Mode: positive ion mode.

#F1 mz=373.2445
301.1391 ... 5, 260.1603 ... 2, 243.1337 ... 5 C11H19N2O4+, 242.1496 ... 24 C11H20N3O3+, 228.1340 ... 2, 225.1231 ... 7 C11H17N2O3+, 208.0966 ... 4, 203.1389 ... 17 C9H19N2O3+, 197.1283 ... 6 C10H17N2O2+, 196.1443 ... 3, 187.1075 ... 3, 185.1283 ... 3, 171.1126 ... 10 C8H15N2O2+, 170.0599 ... 2, 157.1335 ... 10 C8H17N2O+, 146.1174 ... 13 C7H16NO2+, 143.1178 ... 24, 132.1019 ... 6 C6H14NO2+, 131.1179 ... 17 C6H15N2O+, 130.0863 ... 2, 129.1023 ... 7, 129.0658 ... 2, 120.0808 ... 3, 116.0708 ... 4, 102.0553 ... 3, 86.0969 ... 100 C5H12N+, 84.0813 ... 6 C5H10N+, 84.0449 ... 6 C4H6NO+
What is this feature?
[M+H]+ of C17H32N4O5; a weak lead is Gln-Leu-Ile, CCC(C)C(NC(=O)C(CC(C)C)NC(=O)C(N)CCC(N)=O)C(=O)O or something close to it. tR 239 s.

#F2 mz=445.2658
243.1336 ... 14 C11H19N2O4+, 233.1494 ... 10 C10H21N2O4+, 231.1703 ... 6 C11H23N2O3+, 227.1753 ... 5 C12H23N2O2+, 225.1233 ... 13 C11H17N2O3+, 215.1388 ... 30 C10H19N2O3+, 215.1035 ... 13 C9H15N2O4+, 213.1596 ... 15 C11H21N2O2+, 203.1390 ... 13 C9H19N2O3+, 199.1804 ... 11 C11H23N2O+, 197.1284 ... 20 C10H17N2O2+, 197.0920 ... 4 C9H13N2O3+, 187.1076 ... 13 C8H15N2O3+, 185.1647 ... 19 C10H21N2O+, 185.1286 ... 9 C9H17N2O2+, 183.1128 ... 11 C9H15N2O2+, 170.1174 ... 7 C9H16NO2+, 162.0760 ... 12 C6H12NO4+, 157.1335 ... 7 C8H17N2O+, 155.0814 ... 6 C7H11N2O2+, 129.1022 ... 5, 120.0658 ... 5, 116.0708 ... 14 C5H10NO2+, 102.0553 ... 6 C4H8NO2+, 98.0604 ... 4 C5H8NO+, 86.0969 ... 100 C5H12N+, 84.0813 ... 4 C5H10N+, 84.0449 ... 7 C4H6NO+
What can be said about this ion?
C20H37N4O7+; most likely C20H36N4O7 as [M+H]+. No structure assigned. tR 240 s.

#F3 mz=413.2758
413.2760 ... 10 C20H37N4O5+ precursor, 324.2278 ... 3, 310.2123 ... 2, 300.1915 ... 19 C14H26N3O4+, 284.1966 ... 5 C14H26N3O3+, 229.1546 ... 4 C11H21N2O3+, 217.1545 ... 3, 213.1596 ... 22 C11H21N2O2+, 211.1440 ... 31 C11H19N2O2+, 203.1390 ... 8 C9H19N2O3+, 201.1232 ... 50 C9H17N2O3+, 197.1284 ... 10 C10H17N2O2+, 187.1076 ... 3, 185.1647 ... 28 C10H21N2O+, 183.1491 ... 40 C10H19N2O+, 169.1335 ... 12 C9H17N2O+, 136.0757 ... 2, 130.0863 ... 100 C6H12NO2+, 129.1024 ... 4, 120.0809 ... 3, 116.0708 ... 3, 110.0717 ... 2, 98.0605 ... 3, 86.0969 ... 52 C5H12N+, 84.0813 ... 4, 84.0449 ... 3
Identity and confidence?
Best ion formula, uncertain: C20H37N4O5+. tR 242 s.

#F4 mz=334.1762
334.1715 ... 5, 317.1492 ... 3, 277.1545 ... 12 C15H21N2O3+ (C2H3NO lost), 235.1075 ... 9 C12H15N2O3+ (C5H9NO lost), 221.0917 ... 2, 180.1018 ... 10 C10H14NO2+, 175.0865 ... 7 C10H11N2O+, 171.1127 ... 3, 164.0739 ... 39, 155.0814 ... 44 C7H11N2O2+, 147.0473 ... 17, 143.1179 ... 36, 136.0757 ... 4, 129.1022 ... 3, 128.0707 ... 4, 127.0867 ... 100 C6H11N2O+, 120.0809 ... 15, 116.0708 ... 4, 110.0716 ... 2, 104.0532 ... 20, 86.0969 ... 21 C5H12N+, 84.0813 ... 3, 84.0449 ... 2, 75.0559 ... 6 C2H7N2O+
What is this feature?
Best ion formula, uncertain: C17H24N3O4+. tR 246 s.
Structure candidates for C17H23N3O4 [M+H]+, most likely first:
  0.12 COC(=O)C(Cc1ccccc1)NC(=O)C1CCCN1C(=O)CN (in silico)
  0.88 something else

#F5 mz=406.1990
289.1214 ... 14 C12H21N2O4S+, 249.1232 ... 6, 243.1337 ... 22 C11H19N2O4+, 227.1024 ... 5 C10H15N2O4+, 217.1364 ... 21 C10H21N2OS+, 217.0973 ... 22 C12H13N2O2+, 215.1390 ... 63 C10H19N2O3+, 197.1284 ... 12 C10H17N2O2+, 183.1128 ... 18 C9H15N2O2+, 170.1173 ... 11 C9H16NO2+, 169.1335 ... 38 C9H17N2O+, 167.0814 ... 5 C8H11N2O2+, 164.0739 ... 31 C6H14NO2S+, 162.0760 ... 20 C6H12NO4+, 147.0474 ... 12 C6H11O2S+, 136.0757 ... 11 C8H10NO+, 130.0863 ... 100 C6H12NO2+, 129.1023 ... 6, 124.1122 ... 6 C8H14N+, 120.0810 ... 21, 116.0708 ... 40 C5H10NO2+, 110.0716 ... 6 C5H8N3+, 104.0532 ... 21 C4H10NS+, 102.0554 ... 15 C4H8NO2+, 98.0604 ... 6 C5H8NO+, 86.0969 ... 42 C5H12N+, 84.0813 ... 7 C5H10N+, 84.0449 ... 15 C4H6NO+
Best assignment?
Best ion formula, uncertain: C17H32N3O6S+. This scan alone may not settle the call. tR 249 s.

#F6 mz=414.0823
325.0343 ... 16 C10H17N2O4S3+ (C3H7NO2 lost), 271.0237 ... 43 C7H15N2O3S3+, 253.9972 ... 38 C7H12NO3S3+, 223.0205 ... 24 C6H11N2O3S2+, 221.9711 ... 5, 213.0869 ... 8 C9H13N2O4+, 201.0694 ... 5 C8H13N2O2S+, 183.1491 ... 5 C10H19N2O+, 169.0970 ... 8 C8H13N2O2+, 157.0609 ... 5 C6H9N2O3+, 153.9813 ... 36 C2H4NO5S+, 145.0607 ... 53 C5H9N2O3+, 144.0655 ... 36 C6H10NO3+, 136.0757 ... 13 C8H10NO+, 130.0863 ... 5 C6H12NO2+, 129.1023 ... 9, 120.0809 ... 13, 116.0708 ... 11 C5H10NO2+, 113.0348 ... 10 C4H5N2O2+, 112.0396 ... 5 C5H6NO2+, 110.9394 ... 87, 110.0716 ... 5 C5H8N3+, 105.9783 ... 100 C2H4NS2+, 90.0554 ... 17 C3H8NO2+, 86.0970 ... 35 C5H12N+, 85.0402 ... 10 C3H5N2O+, 84.0813 ... 9 C5H10N+, 84.0450 ... 30 C4H6NO+
Annotation?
C13H24N3O6S3+; most likely C13H23N3O6S3 as [M+H]+. No structure assigned. tR 249 s.
Structure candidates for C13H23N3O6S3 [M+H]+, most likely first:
  0.14 COC(=O)CNC(=O)C(CSSSC)NC(=O)CCC(N)C(=O)OC (in silico)
  0.86 something else

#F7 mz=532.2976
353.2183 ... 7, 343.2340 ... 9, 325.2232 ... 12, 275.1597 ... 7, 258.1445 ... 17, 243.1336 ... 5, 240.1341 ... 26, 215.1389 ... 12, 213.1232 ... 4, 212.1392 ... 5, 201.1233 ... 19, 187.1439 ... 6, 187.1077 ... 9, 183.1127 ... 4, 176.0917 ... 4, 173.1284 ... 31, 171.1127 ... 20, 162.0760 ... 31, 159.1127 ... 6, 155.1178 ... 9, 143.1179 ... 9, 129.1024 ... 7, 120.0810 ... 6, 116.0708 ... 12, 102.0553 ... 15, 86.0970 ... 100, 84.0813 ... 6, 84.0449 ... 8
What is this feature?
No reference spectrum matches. No formula scored well. Small ions: 173.1284 C8H17N2O2+, 171.1127 C8H15N2O2+, 162.0760 C6H12NO4+, 159.1127 C7H15N2O2+, 155.1178 C8H15N2O+, 116.0708 C5H10NO2+, 102.0553 C4H8NO2+. tR 249 s.

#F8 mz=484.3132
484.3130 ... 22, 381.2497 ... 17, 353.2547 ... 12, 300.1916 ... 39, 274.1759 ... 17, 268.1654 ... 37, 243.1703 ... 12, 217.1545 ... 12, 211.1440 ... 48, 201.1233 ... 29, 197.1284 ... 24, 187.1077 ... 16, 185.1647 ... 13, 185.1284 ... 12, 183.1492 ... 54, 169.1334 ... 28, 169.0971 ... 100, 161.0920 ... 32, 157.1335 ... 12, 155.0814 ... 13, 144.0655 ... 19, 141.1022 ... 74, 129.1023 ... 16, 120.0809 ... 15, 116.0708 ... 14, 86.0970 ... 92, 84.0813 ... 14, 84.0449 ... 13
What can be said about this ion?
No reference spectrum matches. No formula scored well. Small ions: 169.1334 C9H17N2O+, 169.0971 C8H13N2O2+, 161.0920 C6H13N2O3+, 157.1335 C8H17N2O+, 155.0814 C7H11N2O2+, 144.0655 C6H10NO3+, 141.1022 C7H13N2O+, 116.0708 C5H10NO2+. tR 250 s.

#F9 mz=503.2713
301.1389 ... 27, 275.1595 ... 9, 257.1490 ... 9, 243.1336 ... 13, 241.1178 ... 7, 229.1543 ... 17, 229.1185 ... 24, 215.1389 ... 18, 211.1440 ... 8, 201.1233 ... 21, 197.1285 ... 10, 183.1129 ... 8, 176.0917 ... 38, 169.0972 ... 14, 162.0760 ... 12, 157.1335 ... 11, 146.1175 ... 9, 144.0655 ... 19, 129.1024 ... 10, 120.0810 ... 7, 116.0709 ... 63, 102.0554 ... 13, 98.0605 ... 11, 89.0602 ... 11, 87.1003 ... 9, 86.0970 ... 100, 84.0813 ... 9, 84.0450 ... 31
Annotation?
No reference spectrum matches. No formula scored well. Small ions: 169.0972 C8H13N2O2+, 162.0760 C6H12NO4+, 157.1335 C8H17N2O+, 146.1175 C7H16NO2+, 144.0655 C6H10NO3+, 116.0709 C5H10NO2+, 102.0554 C4H8NO2+. tR 251 s.

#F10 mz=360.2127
360.2179 ... 3, 229.1182 ... 15 C10H17N2O4+, 201.1233 ... 100 C9H17N2O3+, 184.0967 ... 3, 183.1128 ... 10 C9H15N2O2+, 156.1019 ... 6 C8H14NO2+, 143.1178 ... 2, 141.1022 ... 8 C7H13N2O+, 138.0913 ... 4, 132.1019 ... 8 C6H14NO2+, 129.1023 ... 7, 120.0809 ... 6, 116.0708 ... 4, 88.0398 ... 3, 86.0970 ... 52 C5H12N+, 84.0813 ... 5 C5H10N+, 84.0450 ... 4
Identity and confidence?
[M+H]+ of C16H29N3O6; a weak lead is Asp-Ile-Ile, CCC(C)C(NC(=O)C(NC(=O)C(N)CC(=O)O)C(C)CC)C(=O)O or something close to it. tR 251 s.

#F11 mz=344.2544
245.1857 ... 7 C12H25N2O3+ (C5H9NO lost), 231.1701 ... 5 C11H23N2O3+, 227.1752 ... 8 C12H23N2O2+, 213.1595 ... 21 C11H21N2O2+, 199.1803 ... 24 C11H23N2O+, 185.1647 ... 53 C10H21N2O+, 132.1018 ... 2, 86.0969 ... 100 C5H12N+
What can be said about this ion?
[M+H]+ of C17H33N3O4; a weak lead is Val-Leu-Ile, CCC(C)C(NC(=O)C(CC(C)C)NC(=O)C(N)C(C)C)C(=O)O or something close to it. Likely class: Polypeptides. tR 252 s.

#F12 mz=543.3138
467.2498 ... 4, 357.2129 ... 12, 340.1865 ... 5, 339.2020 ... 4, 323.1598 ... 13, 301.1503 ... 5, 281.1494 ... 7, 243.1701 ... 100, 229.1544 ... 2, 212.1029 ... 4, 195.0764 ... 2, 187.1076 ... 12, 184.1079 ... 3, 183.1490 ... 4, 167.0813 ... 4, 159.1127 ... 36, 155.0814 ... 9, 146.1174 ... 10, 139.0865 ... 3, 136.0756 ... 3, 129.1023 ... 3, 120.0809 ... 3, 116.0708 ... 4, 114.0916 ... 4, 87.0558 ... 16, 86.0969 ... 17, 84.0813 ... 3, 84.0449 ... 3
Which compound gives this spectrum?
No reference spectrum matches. Tentative formulas, best first: C24H43N6O8+ 0.23. Small ions: 159.1127 C7H15N2O2+, 155.0814 C7H11N2O2+, 146.1174 C7H16NO2+. tR 254 s.

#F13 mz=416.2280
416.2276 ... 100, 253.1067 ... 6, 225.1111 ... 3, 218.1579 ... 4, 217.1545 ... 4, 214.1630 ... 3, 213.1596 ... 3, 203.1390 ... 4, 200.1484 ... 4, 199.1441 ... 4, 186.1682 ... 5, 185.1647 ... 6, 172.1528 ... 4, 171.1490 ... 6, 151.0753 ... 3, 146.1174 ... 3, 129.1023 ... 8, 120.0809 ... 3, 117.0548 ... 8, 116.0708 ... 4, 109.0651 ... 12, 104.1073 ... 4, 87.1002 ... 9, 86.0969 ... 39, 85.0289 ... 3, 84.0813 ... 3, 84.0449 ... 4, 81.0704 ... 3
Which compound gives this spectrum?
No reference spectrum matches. No formula scored well. Small ions: 171.1490 C9H19N2O+, 151.0753 C9H11O2+, 146.1174 C7H16NO2+, 117.0548 C5H9O3+, 116.0708 C5H10NO2+, 109.0651 C7H9O+, 104.1073 C5H14NO+. tR 254 s.

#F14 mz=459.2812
275.1596 ... 15 C12H23N2O5+, 257.1492 ... 15 C12H21N2O4+, 243.1332 ... 4 C11H19N2O4+, 233.1130 ... 10 C9H17N2O5+, 229.1544 ... 32 C11H21N2O3+, 227.1751 ... 12 C12H23N2O2+, 215.1375 ... 7, 215.1026 ... 22 C9H15N2O4+, 213.1596 ... 8 C11H21N2O2+, 211.1439 ... 7 C11H19N2O2+, 203.1387 ... 5 C9H19N2O3+, 201.0868 ... 10 C8H13N2O4+, 199.1803 ... 21 C11H23N2O+, 197.1283 ... 7 C10H17N2O2+, 185.1645 ... 11 C10H21N2O+, 185.1283 ... 18 C9H17N2O2+, 176.0916 ... 17 C7H14NO4+, 162.0759 ... 22 C6H12NO4+, 157.1334 ... 16 C8H17N2O+, 144.0654 ... 7 C6H10NO3+, 129.1022 ... 4, 120.0809 ... 4, 116.0708 ... 29 C5H10NO2+, 102.0553 ... 6 C4H8NO2+, 98.0604 ... 5 C5H8NO+, 86.0969 ... 100 C5H12N+, 84.0813 ... 4 C5H10N+, 84.0449 ... 12 C4H6NO+
Which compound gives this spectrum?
Best ion formula, uncertain: C21H39N4O7+. tR 254 s.

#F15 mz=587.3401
371.1923 ... 12 C16H27N4O6+, 300.1552 ... 7 C13H22N3O5+, 258.1083 ... 21 C10H16N3O5+, 229.1544 ... 7 C11H21N2O3+, 227.1752 ... 13 C12H23N2O2+, 217.1180 ... 6 C9H17N2O4+, 213.0869 ... 6 C9H13N2O4+, 201.1236 ... 6 C9H17N2O3+, 201.0869 ... 10 C8H13N2O4+, 199.1804 ... 34 C11H23N2O+, 197.1285 ... 7 C10H17N2O2+, 187.0713 ... 29 C7H11N2O4+, 185.1282 ... 6 C9H17N2O2+, 175.1076 ... 14 C7H15N2O3+, 173.0920 ... 10 C7H13N2O3+, 171.1127 ... 10 C8H15N2O2+, 159.0764 ... 9 C6H11N2O3+, 157.1335 ... 7 C8H17N2O+, 143.1179 ... 6, 129.1023 ... 8, 127.0503 ... 12 C5H7N2O2+, 116.0708 ... 14 C5H10NO2+, 104.0710 ... 10 C4H10NO2+, 102.0553 ... 8 C4H8NO2+, 101.0713 ... 6 C4H9N2O+, 86.0969 ... 100 C5H12N+, 84.0813 ... 6 C5H10N+, 84.0450 ... 9 C4H6NO+
What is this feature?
Best ion formula, uncertain: C26H47N6O9+. This spectrum alone may not be enough to confirm it. tR 255 s.

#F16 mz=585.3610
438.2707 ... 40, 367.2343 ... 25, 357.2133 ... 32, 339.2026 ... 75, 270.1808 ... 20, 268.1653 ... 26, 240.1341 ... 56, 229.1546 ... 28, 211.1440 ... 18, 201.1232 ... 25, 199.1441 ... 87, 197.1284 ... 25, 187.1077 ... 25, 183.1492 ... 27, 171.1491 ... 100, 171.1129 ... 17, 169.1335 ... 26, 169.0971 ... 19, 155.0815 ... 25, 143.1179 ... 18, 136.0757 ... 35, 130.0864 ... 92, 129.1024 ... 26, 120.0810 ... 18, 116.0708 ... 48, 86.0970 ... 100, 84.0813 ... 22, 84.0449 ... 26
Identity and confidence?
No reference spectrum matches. No formula scored well. Small ions: 171.1491 C9H19N2O+, 171.1129 C8H15N2O2+, 169.1335 C9H17N2O+, 169.0971 C8H13N2O2+, 155.0815 C7H11N2O2+, 136.0757 C8H10NO+, 130.0864 C6H12NO2+, 116.0708 C5H10NO2+. tR 255 s.

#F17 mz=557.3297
500.2349 ... 8, 347.6740 ... 13, 341.2184 ... 17 C16H29N4O4+, 324.1919 ... 9 C16H26N3O4+, 299.1474 ... 10 C13H21N3O5+•, 228.1342 ... 55 C10H18N3O3+, 227.1389 ... 23 C11H19N2O3+, 217.1183 ... 100 C9H17N2O4+, 213.1597 ... 5 C11H21N2O2+, 201.1232 ... 5 C9H17N2O3+, 200.1393 ... 94 C9H18N3O2+, 185.1649 ... 7 C10H21N2O+, 183.1129 ... 13 C9H15N2O2+, 157.0972 ... 6 C7H13N2O2+, 155.1178 ... 11 C8H15N2O+, 155.0815 ... 19 C7H11N2O2+, 141.1022 ... 10 C7H13N2O+, 136.0757 ... 9 C8H10NO+, 130.0863 ... 15 C6H12NO2+, 129.1024 ... 12, 126.0551 ... 5 C6H8NO2+, 120.0809 ... 14, 116.0708 ... 16 C5H10NO2+, 102.0553 ... 6 C4H8NO2+, 98.0605 ... 6 C5H8NO+, 86.0970 ... 83 C5H12N+, 84.0813 ... 8 C5H10N+, 84.0450 ... 9 C4H6NO+
Best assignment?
C25H45N6O8+; most likely C25H44N6O8 as [M+H]+. No structure assigned. tR 257 s.

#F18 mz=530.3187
328.1861 ... 11 C15H26N3O5+, 257.1493 ... 17 C12H21N2O4+, 243.1337 ... 10 C11H19N2O4+, 229.1543 ... 25 C11H21N2O3+, 229.1187 ... 16 C10H17N2O4+, 227.1752 ... 12 C12H23N2O2+, 215.1389 ... 12 C10H19N2O3+, 213.1596 ... 18 C11H21N2O2+, 211.1439 ... 10 C11H19N2O2+, 201.1232 ... 17 C9H17N2O3+, 199.1804 ... 18 C11H23N2O+, 197.1283 ... 11 C10H17N2O2+, 185.1647 ... 21 C10H21N2O+, 185.1285 ... 17 C9H17N2O2+, 176.0917 ... 14 C7H14NO4+, 171.1490 ... 10 C9H19N2O+, 171.1127 ... 12 C8H15N2O2+, 162.0760 ... 16 C6H12NO4+, 161.0919 ... 14 C6H13N2O3+, 157.1334 ... 13 C8H17N2O+, 144.0655 ... 16 C6H10NO3+, 143.1179 ... 12, 129.1023 ... 16, 116.0708 ... 31 C5H10NO2+, 102.0553 ... 10 C4H8NO2+, 86.0969 ... 100 C5H12N+, 84.0813 ... 9 C5H10N+, 84.0449 ... 16 C4H6NO+
Which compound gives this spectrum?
Best ion formula, uncertain: C24H44N5O8+. This spectrum alone may not be enough to confirm it. tR 257 s.

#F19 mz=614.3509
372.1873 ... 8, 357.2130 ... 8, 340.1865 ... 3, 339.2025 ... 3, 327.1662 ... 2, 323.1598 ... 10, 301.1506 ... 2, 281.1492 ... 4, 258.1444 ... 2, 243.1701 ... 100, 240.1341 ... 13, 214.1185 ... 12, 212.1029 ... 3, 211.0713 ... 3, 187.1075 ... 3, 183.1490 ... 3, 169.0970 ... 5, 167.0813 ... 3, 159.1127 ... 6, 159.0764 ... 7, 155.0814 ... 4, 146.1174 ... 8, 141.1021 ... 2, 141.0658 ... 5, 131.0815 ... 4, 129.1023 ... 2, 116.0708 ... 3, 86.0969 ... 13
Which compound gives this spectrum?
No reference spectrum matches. No formula scored well. Small ions: 169.0970 C8H13N2O2+, 159.1127 C7H15N2O2+, 159.0764 C6H11N2O3+, 146.1174 C7H16NO2+, 141.0658 C6H9N2O2+. tR 258 s.

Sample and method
Source given for the study: environmental samples
Acquired on: Q Exactive
Material: seawater dissolved organic matter
Method: IODA acquisition, positive mode
Data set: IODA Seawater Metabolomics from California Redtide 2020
